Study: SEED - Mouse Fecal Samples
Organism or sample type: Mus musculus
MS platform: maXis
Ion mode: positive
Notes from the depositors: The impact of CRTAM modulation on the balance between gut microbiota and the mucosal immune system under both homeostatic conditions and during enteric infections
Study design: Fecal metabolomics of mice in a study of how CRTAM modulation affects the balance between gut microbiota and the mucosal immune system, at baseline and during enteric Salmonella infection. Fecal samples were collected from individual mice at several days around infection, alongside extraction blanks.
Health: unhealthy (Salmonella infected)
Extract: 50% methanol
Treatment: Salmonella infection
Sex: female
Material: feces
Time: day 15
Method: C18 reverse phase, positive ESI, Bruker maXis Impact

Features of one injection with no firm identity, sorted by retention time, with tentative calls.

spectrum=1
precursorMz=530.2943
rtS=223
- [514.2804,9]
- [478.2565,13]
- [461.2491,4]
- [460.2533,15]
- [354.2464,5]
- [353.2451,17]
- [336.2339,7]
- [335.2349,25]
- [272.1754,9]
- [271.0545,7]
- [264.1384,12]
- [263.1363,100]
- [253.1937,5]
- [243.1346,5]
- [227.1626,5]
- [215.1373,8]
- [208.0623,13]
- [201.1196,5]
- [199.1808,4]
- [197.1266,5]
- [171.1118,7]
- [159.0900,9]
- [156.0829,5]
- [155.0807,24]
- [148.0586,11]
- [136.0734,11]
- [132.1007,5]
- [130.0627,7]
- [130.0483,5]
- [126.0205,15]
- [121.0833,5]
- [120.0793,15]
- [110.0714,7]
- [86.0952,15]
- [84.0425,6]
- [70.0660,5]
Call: Ion C27H40N5O6+, likely [M+H]+ of C27H39N5O6; structure open. Likely class: Polypeptides. A better scan would help confirm this. Estimated probability 0.85.
Structure candidates for C27H39N5O6 [M+H]+, most likely first: CCC(C)C(NC(=O)C1CCCN1C(=O)C(Cc1ccccc1)NC(=O)C1CCCN1C(=O)CN)C(=O)O 40%; CC(C)CC(NC(=O)C1CCCN1C(=O)C(Cc1ccccc1)NC(=O)C1CCCN1C(=O)CN)C(=O)O 17%; none of these 43%
Assigned peaks: m/z 478.2565 C27H34N4O4+•; m/z 460.2533 C23H34N5O5+ (C4H6O lost); m/z 353.2451 C24H33O2+; m/z 335.2349 C24H31O+; m/z 263.1363 C14H19N2O3+; m/z 253.1937 C19H25+; m/z 227.1626 C13H23O3+; m/z 215.1373 C10H19N2O3+; m/z 208.0623 C13H8N2O+•; m/z 197.1266 C10H17N2O2+; m/z 171.1118 C8H15N2O2+; m/z 159.0900 C10H11N2+; m/z 155.0807 C7H11N2O2+; m/z 148.0586 C5H10NO4+; m/z 136.0734 C6H8N4+•; m/z 132.1007 C6H14NO2+; m/z 130.0483 C5H8NO3+; m/z 110.0714 C5H8N3+; m/z 86.0952 C5H12N+

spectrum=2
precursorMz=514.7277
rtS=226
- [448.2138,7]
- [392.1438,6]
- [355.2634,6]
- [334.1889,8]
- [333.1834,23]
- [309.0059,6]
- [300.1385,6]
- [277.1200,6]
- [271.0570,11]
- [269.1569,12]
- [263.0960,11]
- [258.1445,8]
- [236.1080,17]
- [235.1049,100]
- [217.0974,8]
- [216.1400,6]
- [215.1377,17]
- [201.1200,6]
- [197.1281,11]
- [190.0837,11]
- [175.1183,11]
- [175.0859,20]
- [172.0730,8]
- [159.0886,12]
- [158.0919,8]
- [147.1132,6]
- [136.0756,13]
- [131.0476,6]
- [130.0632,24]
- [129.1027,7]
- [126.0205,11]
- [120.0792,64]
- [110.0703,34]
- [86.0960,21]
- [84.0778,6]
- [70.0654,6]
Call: Fragments with one fitting formula: 136.0756 C8H10NO+, 86.0960 C5H12N+, 70.0654 C4H8N+. Possible markers: 86.0960 (leucine or isoleucine immonium).

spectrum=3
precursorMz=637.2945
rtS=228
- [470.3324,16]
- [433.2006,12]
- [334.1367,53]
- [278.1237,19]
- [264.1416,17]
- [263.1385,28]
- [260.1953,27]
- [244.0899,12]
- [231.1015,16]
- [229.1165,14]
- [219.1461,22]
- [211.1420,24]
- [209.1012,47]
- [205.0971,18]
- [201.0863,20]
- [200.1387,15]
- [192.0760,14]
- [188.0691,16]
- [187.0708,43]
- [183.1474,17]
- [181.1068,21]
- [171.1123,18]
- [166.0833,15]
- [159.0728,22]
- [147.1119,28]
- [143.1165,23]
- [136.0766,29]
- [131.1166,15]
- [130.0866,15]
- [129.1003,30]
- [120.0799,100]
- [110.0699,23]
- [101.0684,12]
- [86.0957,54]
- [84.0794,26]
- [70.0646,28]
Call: Fragments with one fitting formula: 110.0699 C5H8N3+, 86.0957 C5H12N+, 84.0794 C5H10N+, 70.0646 C4H8N+. Possible markers: 110.0699 (histidine immonium), 86.0957 (leucine or isoleucine immonium), 84.0794 (lysine or pipecolate immonium).

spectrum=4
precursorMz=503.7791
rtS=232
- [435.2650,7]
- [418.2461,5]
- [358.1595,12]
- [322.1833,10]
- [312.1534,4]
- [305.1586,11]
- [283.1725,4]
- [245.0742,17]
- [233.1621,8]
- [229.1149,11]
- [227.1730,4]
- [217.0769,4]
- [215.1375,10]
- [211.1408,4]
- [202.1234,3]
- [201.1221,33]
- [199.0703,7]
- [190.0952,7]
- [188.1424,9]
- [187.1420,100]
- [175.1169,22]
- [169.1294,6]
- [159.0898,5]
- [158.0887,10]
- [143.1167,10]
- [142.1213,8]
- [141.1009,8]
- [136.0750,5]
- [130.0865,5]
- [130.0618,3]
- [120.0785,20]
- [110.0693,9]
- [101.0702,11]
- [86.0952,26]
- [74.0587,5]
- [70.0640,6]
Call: Fragments with one fitting formula: 159.0898 C10H11N2+, 101.0702 C4H9N2O+, 86.0952 C5H12N+, 70.0640 C4H8N+. Possible markers: 86.0952 (leucine or isoleucine immonium).

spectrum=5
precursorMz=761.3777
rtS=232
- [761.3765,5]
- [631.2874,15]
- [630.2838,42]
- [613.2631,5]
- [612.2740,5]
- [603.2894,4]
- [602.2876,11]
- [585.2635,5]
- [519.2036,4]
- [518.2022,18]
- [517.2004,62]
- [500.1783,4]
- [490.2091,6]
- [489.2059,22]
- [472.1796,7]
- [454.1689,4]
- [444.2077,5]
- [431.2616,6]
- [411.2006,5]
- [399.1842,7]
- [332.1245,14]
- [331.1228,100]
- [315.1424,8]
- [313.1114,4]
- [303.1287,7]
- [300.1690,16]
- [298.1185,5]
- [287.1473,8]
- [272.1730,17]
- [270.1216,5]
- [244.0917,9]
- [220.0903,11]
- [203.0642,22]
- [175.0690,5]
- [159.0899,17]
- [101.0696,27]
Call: Fragments with one fitting formula: 159.0899 C10H11N2+, 101.0696 C4H9N2O+. Possible markers: 159.0899 (tryptophan immonium).

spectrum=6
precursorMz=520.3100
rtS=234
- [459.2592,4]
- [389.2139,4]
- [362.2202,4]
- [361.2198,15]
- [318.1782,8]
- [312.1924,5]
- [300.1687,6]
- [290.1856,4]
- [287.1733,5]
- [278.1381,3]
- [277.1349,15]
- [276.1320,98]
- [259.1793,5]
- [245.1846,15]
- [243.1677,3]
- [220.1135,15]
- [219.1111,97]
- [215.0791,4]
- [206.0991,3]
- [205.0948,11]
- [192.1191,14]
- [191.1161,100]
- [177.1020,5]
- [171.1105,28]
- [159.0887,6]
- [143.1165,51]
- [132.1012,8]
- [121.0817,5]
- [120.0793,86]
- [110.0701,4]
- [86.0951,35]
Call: [M+H]+ of C26H41N5O6; a weak lead is CCC(C)C(NC(=O)C(C)NC(=O)CNC(=O)C(N)Cc1ccccc1)C(=O)NC(CC(C)C)C(=O)O or something close to it. Likely class: Polypeptides. Estimated probability 0.51.
Assigned peaks: m/z 389.2139 C20H29N4O4+; m/z 361.2198 C19H29N4O3+; m/z 318.1782 C17H24N3O3+; m/z 312.1924 C20H26NO2+; m/z 300.1687 C17H22N3O2+; m/z 287.1733 C17H23N2O2+; m/z 276.1320 C14H18N3O3+; m/z 259.1793 C16H23N2O+; m/z 245.1846 C12H25N2O3+; m/z 219.1111 C12H15N2O2+; m/z 205.0948 C11H13N2O2+; m/z 191.1161 C11H15N2O+; m/z 177.1020 C10H13N2O+; m/z 143.1165 C7H15N2O+; m/z 132.1012 C6H14NO2+; m/z 86.0951 C5H12N+

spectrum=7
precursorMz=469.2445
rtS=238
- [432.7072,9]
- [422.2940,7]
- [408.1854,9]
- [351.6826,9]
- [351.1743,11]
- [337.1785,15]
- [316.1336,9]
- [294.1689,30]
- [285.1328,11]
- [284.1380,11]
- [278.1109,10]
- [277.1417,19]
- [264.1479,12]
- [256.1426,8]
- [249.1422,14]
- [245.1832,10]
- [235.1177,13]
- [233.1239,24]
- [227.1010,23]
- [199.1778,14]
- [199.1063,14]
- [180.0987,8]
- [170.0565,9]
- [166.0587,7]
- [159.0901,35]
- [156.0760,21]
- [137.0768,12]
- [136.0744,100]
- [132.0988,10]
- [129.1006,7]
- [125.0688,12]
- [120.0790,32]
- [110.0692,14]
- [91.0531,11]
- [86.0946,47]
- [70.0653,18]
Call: Fragments with one fitting formula: 159.0901 C10H11N2+, 91.0531 C7H7+, 70.0653 C4H8N+. Possible markers: 159.0901 (tryptophan immonium), 70.0653 (proline immonium).

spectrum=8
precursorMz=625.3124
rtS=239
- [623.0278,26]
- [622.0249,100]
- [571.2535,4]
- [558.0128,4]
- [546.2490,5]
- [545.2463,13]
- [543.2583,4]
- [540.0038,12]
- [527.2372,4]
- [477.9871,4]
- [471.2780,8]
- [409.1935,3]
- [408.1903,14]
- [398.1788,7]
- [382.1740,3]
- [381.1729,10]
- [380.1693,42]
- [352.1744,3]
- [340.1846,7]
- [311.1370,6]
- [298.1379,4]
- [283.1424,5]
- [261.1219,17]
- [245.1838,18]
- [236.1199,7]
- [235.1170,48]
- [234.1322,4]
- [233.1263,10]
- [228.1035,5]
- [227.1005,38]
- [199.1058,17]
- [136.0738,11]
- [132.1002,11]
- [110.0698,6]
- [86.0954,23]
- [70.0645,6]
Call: Fragments with one fitting formula: 110.0698 C5H8N3+, 86.0954 C5H12N+, 70.0645 C4H8N+. Possible markers: 86.0954 (leucine or isoleucine immonium).

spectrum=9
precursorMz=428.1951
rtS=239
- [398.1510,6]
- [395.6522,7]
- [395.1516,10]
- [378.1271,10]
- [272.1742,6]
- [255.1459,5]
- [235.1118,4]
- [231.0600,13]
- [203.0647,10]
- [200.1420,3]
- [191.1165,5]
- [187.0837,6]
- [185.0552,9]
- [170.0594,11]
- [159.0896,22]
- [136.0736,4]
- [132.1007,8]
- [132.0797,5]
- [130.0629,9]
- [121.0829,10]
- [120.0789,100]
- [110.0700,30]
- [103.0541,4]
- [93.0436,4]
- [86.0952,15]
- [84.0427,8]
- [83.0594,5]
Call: Fragments with one fitting formula: 132.0797 C9H10N+, 86.0952 C5H12N+. Possible markers: 86.0952 (leucine or isoleucine immonium).

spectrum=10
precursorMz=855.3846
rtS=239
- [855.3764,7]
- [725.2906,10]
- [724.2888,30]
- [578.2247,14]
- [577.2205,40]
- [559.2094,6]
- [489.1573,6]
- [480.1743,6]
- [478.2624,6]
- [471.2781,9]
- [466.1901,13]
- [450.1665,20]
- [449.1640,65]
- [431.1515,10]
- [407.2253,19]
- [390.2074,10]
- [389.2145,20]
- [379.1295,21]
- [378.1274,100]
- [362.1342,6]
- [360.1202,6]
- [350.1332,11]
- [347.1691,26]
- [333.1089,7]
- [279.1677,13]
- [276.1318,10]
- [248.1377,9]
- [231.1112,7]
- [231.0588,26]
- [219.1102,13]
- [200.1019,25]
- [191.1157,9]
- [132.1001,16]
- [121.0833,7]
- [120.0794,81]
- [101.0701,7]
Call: Fragments with one fitting formula: 101.0701 C4H9N2O+.

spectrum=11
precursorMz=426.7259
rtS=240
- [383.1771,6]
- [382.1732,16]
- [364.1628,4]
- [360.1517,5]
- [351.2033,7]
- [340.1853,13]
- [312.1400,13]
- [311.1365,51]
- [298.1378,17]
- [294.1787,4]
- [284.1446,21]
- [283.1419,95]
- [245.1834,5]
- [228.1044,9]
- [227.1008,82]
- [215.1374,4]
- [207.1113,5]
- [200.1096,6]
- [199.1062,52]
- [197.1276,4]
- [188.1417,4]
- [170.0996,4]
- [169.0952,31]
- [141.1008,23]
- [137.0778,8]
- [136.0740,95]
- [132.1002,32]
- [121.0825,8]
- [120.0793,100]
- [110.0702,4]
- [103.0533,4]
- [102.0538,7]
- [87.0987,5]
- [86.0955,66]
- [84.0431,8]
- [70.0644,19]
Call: Fragments with one fitting formula: 102.0538 C4H8NO2+, 86.0955 C5H12N+, 70.0644 C4H8N+. Possible markers: 86.0955 (leucine or isoleucine immonium), 70.0644 (proline immonium).

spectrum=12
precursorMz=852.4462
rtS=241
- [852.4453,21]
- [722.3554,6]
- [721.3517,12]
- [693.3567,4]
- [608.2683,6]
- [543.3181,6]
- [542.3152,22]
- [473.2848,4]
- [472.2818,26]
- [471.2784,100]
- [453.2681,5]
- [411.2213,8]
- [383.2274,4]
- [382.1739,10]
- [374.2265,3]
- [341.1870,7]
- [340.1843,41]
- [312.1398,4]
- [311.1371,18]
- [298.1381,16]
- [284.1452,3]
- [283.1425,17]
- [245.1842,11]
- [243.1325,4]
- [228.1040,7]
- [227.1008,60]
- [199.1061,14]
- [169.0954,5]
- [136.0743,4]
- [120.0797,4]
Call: Tentative composition C43H62N7O11+. Estimated probability 0.69.
Assigned peaks: m/z 852.4453 C43H62N7O11+ (precursor); m/z 608.2683 C31H38N5O8+; m/z 311.1371 C18H19N2O3+; m/z 283.1425 C17H19N2O2+; m/z 245.1842 C12H25N2O3+; m/z 199.1061 C9H15N2O3+; m/z 169.0954 C8H13N2O2+; m/z 136.0743 C8H10NO+

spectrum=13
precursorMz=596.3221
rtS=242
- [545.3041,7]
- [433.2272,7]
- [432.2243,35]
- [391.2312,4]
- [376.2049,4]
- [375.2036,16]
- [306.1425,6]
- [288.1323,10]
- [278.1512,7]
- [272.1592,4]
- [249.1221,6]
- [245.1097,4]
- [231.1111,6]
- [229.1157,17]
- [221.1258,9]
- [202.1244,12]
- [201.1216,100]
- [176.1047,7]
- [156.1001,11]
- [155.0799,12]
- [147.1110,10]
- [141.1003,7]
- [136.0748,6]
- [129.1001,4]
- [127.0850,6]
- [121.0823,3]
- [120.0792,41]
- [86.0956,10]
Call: Tentative composition C27H50NO13+. The call may need more than this one scan.

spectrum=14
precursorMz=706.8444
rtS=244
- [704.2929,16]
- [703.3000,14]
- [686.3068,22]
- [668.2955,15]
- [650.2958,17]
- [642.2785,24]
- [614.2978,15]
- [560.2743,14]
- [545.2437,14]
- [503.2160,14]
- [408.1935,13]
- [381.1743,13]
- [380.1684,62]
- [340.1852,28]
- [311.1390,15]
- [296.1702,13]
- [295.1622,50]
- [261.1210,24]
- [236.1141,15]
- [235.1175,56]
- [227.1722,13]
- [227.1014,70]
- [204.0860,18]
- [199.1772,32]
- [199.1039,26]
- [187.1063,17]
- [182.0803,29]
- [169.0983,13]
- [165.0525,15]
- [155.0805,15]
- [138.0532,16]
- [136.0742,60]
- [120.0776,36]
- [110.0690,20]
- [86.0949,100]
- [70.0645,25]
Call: Fragments with one fitting formula: 86.0949 C5H12N+, 70.0645 C4H8N+. Possible markers: 86.0949 (leucine or isoleucine immonium), 70.0645 (proline immonium).

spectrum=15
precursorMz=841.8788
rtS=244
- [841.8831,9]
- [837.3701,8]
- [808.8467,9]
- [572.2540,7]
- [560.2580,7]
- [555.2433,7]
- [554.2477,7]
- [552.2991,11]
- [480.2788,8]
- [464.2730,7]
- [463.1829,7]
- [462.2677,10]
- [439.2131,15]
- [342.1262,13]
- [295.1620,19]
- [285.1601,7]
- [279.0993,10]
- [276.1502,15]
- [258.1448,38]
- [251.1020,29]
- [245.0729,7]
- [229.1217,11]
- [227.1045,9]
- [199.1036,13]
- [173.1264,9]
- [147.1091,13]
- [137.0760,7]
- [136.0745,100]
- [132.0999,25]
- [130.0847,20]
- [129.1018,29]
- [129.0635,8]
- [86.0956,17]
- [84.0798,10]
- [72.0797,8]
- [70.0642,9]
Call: Fragments with one fitting formula: 129.1018 C6H13N2O+, 86.0956 C5H12N+, 84.0798 C5H10N+, 72.0797 C4H10N+, 70.0642 C4H8N+. Possible markers: 86.0956 (leucine or isoleucine immonium).

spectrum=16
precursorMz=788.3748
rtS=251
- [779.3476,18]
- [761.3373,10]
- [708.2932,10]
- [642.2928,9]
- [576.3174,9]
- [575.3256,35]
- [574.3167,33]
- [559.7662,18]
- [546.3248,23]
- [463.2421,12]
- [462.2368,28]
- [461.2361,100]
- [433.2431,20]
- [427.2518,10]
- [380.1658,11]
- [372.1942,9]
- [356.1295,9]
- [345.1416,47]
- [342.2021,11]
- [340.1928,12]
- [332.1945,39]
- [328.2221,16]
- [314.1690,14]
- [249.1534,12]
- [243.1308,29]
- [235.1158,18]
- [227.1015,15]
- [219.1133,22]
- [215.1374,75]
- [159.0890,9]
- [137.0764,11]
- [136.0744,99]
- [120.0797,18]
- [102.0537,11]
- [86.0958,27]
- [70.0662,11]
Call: Fragments with one fitting formula: 102.0537 C4H8NO2+, 86.0958 C5H12N+. Possible markers: 86.0958 (leucine or isoleucine immonium).
